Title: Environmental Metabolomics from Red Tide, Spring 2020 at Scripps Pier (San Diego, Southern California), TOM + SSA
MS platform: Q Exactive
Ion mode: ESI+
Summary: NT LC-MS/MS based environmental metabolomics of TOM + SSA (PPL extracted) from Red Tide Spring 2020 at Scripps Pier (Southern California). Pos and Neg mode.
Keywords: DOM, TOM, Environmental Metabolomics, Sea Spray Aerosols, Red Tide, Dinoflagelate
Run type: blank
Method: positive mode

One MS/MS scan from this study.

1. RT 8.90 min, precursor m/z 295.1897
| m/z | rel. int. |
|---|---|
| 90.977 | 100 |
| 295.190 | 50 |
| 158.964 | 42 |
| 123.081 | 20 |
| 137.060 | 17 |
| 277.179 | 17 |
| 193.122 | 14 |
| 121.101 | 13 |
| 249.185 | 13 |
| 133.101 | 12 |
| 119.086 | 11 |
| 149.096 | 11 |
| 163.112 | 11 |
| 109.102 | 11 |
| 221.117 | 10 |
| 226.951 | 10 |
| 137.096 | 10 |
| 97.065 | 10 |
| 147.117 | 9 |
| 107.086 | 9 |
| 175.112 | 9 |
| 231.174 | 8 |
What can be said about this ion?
Composition C17H27O4+; not identified further. A better scan would help confirm this.
